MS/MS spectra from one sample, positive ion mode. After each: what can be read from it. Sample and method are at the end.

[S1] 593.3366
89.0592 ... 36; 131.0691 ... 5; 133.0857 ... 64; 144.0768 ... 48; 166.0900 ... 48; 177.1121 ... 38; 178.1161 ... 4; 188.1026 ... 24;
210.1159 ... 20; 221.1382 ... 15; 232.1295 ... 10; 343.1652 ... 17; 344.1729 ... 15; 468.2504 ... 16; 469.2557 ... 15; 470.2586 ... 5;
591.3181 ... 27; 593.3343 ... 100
Ion C33H45N4O6+, likely [M+H]+ of C33H44N4O6; structure open. A better scan would help confirm this. Confidence 0.80. Eluted at 246 s.
Chance of each structure for C33H44N4O6 [M+H]+: CCC1=C(C)C(=O)NC1CC1=NC(=Cc2[nH]c(CC3NC(=O)C(CC)C3C)c(C)c2CCC(=O)O)C(CCC(=O)O)=C1C (in silico), p=0.10; CCC=C(C)C(Cc1[nH]c(C=C2N=C(CC3NC(=O)C(C)=C3CC)C(C)=C2CCC(=O)O)c(CCC(=O)O)c1C)NC=O, p=0.03; other, p=0.87

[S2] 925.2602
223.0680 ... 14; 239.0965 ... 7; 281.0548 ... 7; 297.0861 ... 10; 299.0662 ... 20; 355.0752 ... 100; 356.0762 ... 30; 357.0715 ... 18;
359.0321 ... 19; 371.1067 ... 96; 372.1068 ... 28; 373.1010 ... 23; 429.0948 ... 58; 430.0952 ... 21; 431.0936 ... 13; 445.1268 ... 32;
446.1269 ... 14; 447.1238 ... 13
Likely siloxane background ion. Confidence 0.95. Eluted at 653 s.

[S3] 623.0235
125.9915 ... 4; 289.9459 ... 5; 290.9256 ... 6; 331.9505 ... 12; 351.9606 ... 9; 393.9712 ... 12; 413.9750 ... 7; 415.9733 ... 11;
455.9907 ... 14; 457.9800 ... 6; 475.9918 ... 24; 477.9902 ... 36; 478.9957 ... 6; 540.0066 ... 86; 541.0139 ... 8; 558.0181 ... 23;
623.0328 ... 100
Likely inorganic or metal-containing ion. Confidence 0.80. Eluted at 131 s.

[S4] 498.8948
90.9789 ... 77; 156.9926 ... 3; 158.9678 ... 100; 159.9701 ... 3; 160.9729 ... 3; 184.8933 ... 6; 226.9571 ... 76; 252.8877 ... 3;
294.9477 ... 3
Likely salt cluster ion: C7H3O10F6Na6+. Confidence 0.96. Eluted at 728 s.

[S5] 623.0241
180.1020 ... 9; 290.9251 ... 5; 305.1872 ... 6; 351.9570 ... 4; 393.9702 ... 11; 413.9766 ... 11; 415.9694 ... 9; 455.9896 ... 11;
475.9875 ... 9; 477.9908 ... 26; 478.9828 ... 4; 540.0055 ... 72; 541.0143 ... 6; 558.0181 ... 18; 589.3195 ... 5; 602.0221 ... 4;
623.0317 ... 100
Likely inorganic or metal-containing ion. Confidence 0.80. Eluted at 225 s.

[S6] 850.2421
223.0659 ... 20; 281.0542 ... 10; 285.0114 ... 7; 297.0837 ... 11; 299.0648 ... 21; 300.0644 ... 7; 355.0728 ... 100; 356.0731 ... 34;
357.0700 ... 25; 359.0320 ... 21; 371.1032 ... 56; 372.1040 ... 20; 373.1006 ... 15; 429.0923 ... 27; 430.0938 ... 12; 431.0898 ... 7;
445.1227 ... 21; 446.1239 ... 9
Likely siloxane background ion. Confidence 0.95. Eluted at 625 s.

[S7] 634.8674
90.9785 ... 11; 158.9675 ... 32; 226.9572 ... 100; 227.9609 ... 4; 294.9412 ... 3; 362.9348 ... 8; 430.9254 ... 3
Likely inorganic or metal-containing ion. Confidence 0.80. Eluted at 728 s.

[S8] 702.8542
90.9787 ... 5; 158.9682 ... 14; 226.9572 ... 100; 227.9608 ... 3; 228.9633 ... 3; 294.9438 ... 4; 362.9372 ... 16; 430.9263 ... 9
Likely salt cluster ion: C7H9N2O21Na9K+. Confidence 0.57. Eluted at 728 s.

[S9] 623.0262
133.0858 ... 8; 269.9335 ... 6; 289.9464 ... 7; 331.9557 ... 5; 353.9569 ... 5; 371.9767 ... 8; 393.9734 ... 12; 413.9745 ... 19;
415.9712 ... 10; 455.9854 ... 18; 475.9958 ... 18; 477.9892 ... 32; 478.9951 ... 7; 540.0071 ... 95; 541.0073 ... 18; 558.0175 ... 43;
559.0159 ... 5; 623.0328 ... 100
Likely inorganic or metal-containing ion. Confidence 0.80. Eluted at 532 s.

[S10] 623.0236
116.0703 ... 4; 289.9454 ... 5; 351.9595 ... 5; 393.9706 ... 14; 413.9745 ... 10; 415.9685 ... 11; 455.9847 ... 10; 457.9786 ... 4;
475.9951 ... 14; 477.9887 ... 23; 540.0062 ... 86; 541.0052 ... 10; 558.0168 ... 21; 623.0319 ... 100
Likely inorganic or metal-containing ion. Confidence 0.80. Eluted at 194 s.

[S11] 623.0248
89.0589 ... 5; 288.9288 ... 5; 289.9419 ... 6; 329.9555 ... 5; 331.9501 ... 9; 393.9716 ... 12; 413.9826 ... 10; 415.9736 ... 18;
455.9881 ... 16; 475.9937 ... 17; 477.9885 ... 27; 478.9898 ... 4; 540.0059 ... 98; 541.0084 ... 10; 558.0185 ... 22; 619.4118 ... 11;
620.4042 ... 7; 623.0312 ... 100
Likely inorganic or metal-containing ion. Confidence 0.80. Eluted at 436 s.

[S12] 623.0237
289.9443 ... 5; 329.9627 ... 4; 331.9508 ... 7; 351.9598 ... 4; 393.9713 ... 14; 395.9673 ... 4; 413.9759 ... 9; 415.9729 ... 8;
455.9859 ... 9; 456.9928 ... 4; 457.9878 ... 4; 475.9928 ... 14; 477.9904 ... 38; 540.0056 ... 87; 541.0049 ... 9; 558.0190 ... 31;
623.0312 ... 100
Likely inorganic or metal-containing ion. Confidence 0.80. Eluted at 99 s.

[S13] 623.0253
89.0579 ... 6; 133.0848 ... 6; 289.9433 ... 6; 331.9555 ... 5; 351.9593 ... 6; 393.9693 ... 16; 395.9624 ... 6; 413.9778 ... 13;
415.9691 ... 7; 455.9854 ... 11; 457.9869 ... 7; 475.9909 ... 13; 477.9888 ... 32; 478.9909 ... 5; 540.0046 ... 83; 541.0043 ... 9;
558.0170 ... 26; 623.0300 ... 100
Likely inorganic or metal-containing ion. Confidence 0.80. Eluted at 398 s.

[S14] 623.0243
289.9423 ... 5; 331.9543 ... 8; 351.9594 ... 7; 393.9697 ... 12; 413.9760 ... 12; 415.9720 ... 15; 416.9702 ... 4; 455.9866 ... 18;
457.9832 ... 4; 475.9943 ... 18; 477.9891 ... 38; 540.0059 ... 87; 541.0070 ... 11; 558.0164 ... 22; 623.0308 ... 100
Likely inorganic or metal-containing ion. Confidence 0.80. Eluted at 34 s.

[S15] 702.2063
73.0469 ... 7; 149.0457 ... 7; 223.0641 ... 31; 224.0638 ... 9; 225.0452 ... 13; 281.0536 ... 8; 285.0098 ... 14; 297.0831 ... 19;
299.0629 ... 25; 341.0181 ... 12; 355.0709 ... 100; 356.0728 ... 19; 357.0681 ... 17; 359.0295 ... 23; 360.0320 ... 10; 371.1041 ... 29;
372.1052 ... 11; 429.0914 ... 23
Likely siloxane background ion. Confidence 0.95. Eluted at 571 s.

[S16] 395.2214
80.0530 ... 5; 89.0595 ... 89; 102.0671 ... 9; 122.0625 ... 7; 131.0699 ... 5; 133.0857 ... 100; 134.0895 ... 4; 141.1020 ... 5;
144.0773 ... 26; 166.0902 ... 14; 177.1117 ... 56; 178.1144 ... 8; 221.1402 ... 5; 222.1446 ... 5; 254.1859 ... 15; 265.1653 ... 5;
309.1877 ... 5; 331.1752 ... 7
Likely magnesium adduct ion: MgC18H33N3O5+. Confidence 0.52. Eluted at 221 s.

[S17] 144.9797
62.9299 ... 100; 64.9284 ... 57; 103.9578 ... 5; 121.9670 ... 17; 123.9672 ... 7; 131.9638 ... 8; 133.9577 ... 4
Likely inorganic or metal-containing ion. Confidence 0.80. Eluted at 729 s.

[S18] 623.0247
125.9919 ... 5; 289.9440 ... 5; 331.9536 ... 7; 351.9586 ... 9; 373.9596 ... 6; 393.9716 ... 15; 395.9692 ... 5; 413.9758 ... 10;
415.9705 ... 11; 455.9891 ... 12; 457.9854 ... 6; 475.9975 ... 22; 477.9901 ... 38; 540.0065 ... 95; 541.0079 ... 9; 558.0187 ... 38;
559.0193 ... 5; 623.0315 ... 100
Likely inorganic or metal-containing ion. Confidence 0.80. Eluted at 1 s.

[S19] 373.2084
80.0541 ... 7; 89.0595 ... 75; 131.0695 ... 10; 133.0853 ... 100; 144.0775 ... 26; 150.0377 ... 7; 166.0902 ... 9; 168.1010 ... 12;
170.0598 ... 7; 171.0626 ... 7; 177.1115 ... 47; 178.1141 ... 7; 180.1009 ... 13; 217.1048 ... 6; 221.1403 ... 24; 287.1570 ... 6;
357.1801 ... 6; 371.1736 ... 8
Likely magnesium adduct ion: MgC17H35NO4S+. Confidence 0.54. Eluted at 218 s.

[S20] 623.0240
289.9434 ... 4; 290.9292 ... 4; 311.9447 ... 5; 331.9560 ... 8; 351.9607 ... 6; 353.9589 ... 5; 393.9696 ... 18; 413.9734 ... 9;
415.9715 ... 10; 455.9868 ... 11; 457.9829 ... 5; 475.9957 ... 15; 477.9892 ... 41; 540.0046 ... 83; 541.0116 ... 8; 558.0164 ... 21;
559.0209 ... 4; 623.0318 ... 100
Likely inorganic or metal-containing ion. Confidence 0.80. Eluted at 69 s.

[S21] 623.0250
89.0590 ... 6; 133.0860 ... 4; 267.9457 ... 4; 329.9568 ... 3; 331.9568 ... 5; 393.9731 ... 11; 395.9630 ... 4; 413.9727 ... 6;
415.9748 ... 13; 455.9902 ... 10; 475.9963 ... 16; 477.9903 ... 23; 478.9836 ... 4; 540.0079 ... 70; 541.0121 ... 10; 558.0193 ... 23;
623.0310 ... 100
Likely inorganic or metal-containing ion. Confidence 0.80. Eluted at 470 s.

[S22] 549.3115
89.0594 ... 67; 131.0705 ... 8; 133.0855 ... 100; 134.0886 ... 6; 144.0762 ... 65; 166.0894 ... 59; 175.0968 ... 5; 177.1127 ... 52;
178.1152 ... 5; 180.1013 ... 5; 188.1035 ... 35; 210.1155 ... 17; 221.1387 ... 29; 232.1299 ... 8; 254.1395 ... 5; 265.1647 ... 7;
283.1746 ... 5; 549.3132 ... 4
Ion C23H49O14+, likely [M+H]+ of C23H48O14; structure open. A better scan would help confirm this. Confidence 0.72. Eluted at 242 s.
Chance of each structure for C23H48O14 [M+H]+: OCCOCCOCCOCCOCCOC(CO)(CO)OCCOCCOCCOCCOCCO, p=0.13; other, p=0.87

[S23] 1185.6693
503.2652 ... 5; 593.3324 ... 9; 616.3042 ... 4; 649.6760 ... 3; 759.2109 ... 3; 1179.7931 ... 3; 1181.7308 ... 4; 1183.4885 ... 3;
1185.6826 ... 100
The ion is C66H89N8O12+. This ion alone may not settle the call. Eluted at 247 s.

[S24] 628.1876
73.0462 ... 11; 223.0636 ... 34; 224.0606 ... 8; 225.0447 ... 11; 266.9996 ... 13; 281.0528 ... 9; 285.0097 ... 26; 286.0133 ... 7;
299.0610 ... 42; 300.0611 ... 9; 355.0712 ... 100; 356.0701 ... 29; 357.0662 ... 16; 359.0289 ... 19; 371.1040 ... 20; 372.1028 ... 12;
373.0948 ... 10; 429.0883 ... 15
Likely siloxane background ion. Confidence 0.95. Eluted at 540 s.

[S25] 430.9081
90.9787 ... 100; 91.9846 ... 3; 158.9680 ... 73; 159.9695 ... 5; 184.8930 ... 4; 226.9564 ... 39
Likely inorganic or metal-containing ion. Confidence 0.80. Eluted at 728 s.

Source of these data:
Sample origin: Homo sapiens
MS platform: maXis
Preparation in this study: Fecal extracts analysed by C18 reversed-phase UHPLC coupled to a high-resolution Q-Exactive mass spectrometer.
Clinical group: Crohn's disease
Material: feces
Study: IBD Severity Part 2 Human Samples
